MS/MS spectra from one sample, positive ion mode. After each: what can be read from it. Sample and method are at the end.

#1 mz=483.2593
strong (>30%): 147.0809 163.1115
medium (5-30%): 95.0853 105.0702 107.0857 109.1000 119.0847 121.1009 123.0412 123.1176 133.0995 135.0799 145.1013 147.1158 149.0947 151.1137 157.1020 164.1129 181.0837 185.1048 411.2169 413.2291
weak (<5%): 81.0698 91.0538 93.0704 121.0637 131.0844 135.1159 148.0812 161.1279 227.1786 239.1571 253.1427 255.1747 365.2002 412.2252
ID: Best ion formula, uncertain: C25H39O9+. Estimated probability 0.78. Eluted at 4.2 min.
Fragment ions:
  411.2169 C25H31O5+ loss of H8O4
  255.1747 C18H23O+
  253.1427 C14H21O4+
  227.1786 C17H23+
  163.1115 C11H15O+
  157.1020 C12H13+
  147.1158 C11H15+
  147.0809 C10H11O+
  145.1013 C11H13+
  135.1159 C10H15+
  135.0799 C9H11O+
  131.0844 C10H11+
  123.1176 C9H15+
  121.1009 C9H13+
  121.0637 C8H9O+
  119.0847 C9H11+
  107.0857 C8H11+
  105.0702 C8H9+
  95.0853 C7H11+

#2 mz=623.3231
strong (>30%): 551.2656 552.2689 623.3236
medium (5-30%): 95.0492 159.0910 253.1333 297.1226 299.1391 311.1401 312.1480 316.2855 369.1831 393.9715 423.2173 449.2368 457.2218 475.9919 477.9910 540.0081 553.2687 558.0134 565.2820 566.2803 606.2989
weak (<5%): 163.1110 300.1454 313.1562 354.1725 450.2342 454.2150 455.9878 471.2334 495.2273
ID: Fragments with one fitting formula: 159.0910 C10H11N2+, 95.0492 C6H7O+. Commonly read as 159.0910 (tryptophan immonium), though other structures fit. Eluted at 4.3 min.

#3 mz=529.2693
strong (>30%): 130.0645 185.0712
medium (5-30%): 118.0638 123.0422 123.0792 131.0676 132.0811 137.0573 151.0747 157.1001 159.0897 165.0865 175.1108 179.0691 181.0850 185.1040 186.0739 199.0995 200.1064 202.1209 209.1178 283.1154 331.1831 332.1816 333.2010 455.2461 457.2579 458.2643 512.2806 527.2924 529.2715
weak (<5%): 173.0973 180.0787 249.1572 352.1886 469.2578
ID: Best ion formula, uncertain: C32H37N2O5+. Estimated probability 0.57. Eluted at 4.3 min.
Fragment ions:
  529.2715 C32H37N2O5+ precursor
  455.2461 C30H33NO3+•
  209.1178 C12H17O3+
  200.1064 C13H14NO+
  185.0712 C11H9N2O+
  181.0850 C10H13O3+
  175.1108 C12H15O+
  165.0865 C5H13N2O4+
  157.1001 C12H13+
  151.0747 C9H11O2+
  132.0811 C9H10N+
  130.0645 C9H8N+
Structure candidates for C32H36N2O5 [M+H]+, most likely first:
  Chaetoglobosin U, CC1=C(O)C(=O)C2CC(=O)C34C(=O)NC(Cc5c[nH]c6ccccc56)C3C(C)C3(C)OC3C4C=CCC(C)C12, p=10%
  something else, p=90%

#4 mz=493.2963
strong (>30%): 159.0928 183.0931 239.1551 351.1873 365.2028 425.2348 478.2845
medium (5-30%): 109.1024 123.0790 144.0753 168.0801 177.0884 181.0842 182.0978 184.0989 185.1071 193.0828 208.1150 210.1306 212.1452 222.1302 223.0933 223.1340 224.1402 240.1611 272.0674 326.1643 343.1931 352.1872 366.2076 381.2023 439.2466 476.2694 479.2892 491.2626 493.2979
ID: Losses from the precursor: NH3 to 476.2694. Eluted at 4.4 min.

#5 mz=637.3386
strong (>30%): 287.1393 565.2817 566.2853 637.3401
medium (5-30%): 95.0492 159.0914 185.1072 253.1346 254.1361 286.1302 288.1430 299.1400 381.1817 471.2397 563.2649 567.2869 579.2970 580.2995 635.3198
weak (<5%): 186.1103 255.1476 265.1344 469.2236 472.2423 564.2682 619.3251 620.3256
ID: Fragments with one fitting formula: 159.0914 C10H11N2+, 95.0492 C6H7O+. Eluted at 4.5 min.

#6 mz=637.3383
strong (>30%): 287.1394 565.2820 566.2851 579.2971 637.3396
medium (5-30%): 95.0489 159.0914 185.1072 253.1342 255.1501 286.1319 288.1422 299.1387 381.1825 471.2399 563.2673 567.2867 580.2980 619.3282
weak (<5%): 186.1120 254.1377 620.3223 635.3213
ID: Fragments with one fitting formula: 159.0914 C10H11N2+, 95.0489 C6H7O+. Eluted at 4.5 min.

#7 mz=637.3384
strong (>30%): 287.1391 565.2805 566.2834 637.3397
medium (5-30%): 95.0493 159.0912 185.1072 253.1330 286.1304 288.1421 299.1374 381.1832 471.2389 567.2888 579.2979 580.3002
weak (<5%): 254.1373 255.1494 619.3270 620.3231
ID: Fragments with one fitting formula: 159.0912 C10H11N2+, 95.0493 C6H7O+. Eluted at 4.5 min.

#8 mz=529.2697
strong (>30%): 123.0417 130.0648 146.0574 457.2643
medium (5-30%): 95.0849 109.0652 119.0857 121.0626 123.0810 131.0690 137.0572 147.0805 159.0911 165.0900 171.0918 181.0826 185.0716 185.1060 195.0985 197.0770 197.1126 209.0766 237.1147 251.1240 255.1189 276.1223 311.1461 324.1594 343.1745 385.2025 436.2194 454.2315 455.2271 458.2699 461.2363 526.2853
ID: Fragments with one fitting formula: 171.0918 C11H11N2+, 159.0911 C10H11N2+, 130.0648 C9H8N+, 119.0857 C9H11+, 109.0652 C7H9O+, 95.0849 C7H11+. Commonly read as 130.0648 (indole methylene), though other structures fit. Eluted at 4.5 min.

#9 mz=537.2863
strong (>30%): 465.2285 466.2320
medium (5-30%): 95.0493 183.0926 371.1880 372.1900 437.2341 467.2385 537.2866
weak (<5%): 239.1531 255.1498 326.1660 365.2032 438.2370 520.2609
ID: Best ion formula, uncertain: C32H41O7+. Estimated probability 0.51. Eluted at 4.7 min.
Fragment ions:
  537.2866 C32H41O7+ precursor
  465.2285 C28H33O6+ loss of C4H8O
  95.0493 C6H7O+

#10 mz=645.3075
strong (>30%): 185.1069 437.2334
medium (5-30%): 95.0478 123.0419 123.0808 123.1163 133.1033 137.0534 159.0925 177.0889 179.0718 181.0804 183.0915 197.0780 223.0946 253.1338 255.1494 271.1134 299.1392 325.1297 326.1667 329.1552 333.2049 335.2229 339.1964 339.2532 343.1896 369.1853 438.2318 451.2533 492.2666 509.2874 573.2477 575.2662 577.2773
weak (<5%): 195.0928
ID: Fragments with one fitting formula: 123.1163 C9H15+, 123.0808 C8H11O+. Eluted at 4.7 min.

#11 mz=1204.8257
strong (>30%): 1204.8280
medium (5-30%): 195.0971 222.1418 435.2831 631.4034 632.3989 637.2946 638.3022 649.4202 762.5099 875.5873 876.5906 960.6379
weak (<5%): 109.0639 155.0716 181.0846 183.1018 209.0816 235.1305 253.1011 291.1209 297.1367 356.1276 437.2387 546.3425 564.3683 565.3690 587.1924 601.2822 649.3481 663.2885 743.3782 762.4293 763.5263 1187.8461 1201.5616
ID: Best ion formula, uncertain: C61H110N11O13+. Eluted at 4.9 min.

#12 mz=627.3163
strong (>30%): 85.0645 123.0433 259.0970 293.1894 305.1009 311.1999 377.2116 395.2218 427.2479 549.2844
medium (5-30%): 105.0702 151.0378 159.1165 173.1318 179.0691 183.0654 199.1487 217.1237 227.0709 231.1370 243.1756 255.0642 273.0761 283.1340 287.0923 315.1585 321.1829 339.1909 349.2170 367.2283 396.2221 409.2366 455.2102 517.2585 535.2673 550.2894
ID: Fragments with one fitting formula: 173.1318 C13H17+, 159.1165 C12H15+, 105.0702 C8H9+, 85.0645 C5H9O+. Eluted at 4.9 min.

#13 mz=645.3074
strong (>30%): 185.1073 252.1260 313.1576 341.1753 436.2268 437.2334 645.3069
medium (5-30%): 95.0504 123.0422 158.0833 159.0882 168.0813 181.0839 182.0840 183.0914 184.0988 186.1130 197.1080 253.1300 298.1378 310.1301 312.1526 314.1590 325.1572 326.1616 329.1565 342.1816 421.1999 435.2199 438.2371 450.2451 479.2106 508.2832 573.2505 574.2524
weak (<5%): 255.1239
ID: Candidate ion formulas, none certain: C39H41N4O5+ 0.09. Eluted at 4.9 min.

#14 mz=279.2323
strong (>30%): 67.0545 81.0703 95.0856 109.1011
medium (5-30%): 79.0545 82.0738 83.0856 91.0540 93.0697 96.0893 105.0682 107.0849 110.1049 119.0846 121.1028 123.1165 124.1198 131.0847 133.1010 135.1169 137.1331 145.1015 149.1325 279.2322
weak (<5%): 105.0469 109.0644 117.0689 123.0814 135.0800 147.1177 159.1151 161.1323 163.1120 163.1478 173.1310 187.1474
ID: Probably FA 18:3, C18H30O2, as [M+H]+. Estimated probability 0.82. Eluted at 4.9 min.
Fragment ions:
  279.2322 C18H31O2+ precursor
  161.1323 C12H17+ loss of C6H14O2
  149.1325 C11H17+ loss of C7H14O2
  145.1015 C11H13+ loss of C7H18O2
  137.1331 C10H17+ loss of C8H14O2
  135.1169 C10H15+ loss of C8H16O2
  133.1010 C10H13+ loss of C8H18O2
  131.0847 C10H11+ loss of C8H20O2
  123.1165 C9H15+ loss of C9H16O2
  119.0846 C9H11+ loss of C9H20O2
  117.0689 C9H9+ loss of C9H22O2
  109.1011 C8H13+ loss of C10H18O2
  107.0849 C8H11+ loss of C10H20O2
  95.0856 C7H11+ loss of C11H20O2
  93.0697 C7H9+ loss of C11H22O2
  91.0540 C7H7+ loss of C11H24O2
  83.0856 C6H11+ loss of C12H20O2
  81.0703 C6H9+ loss of C12H22O2
  79.0545 C6H7+
  67.0545 C5H7+

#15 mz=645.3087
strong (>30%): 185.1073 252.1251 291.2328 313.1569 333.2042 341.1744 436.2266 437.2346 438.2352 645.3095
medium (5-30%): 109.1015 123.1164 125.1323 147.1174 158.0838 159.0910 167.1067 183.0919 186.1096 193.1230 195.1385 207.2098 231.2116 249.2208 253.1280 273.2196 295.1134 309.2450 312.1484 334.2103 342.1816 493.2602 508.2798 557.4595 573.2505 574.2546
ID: Fragments with one fitting formula: 167.1067 C10H15O2+, 159.0910 C10H11N2+, 125.1323 C9H17+, 123.1164 C9H15+, 109.1015 C8H13+. Eluted at 5.0 min.

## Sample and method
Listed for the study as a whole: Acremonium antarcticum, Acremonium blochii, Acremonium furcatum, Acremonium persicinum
Instrument: impact HD
Preparation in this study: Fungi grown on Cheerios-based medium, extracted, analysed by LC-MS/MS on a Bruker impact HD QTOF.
Medium: Cheerios-based medium
Method: LC-MS/MS, Bruker impact HD
Data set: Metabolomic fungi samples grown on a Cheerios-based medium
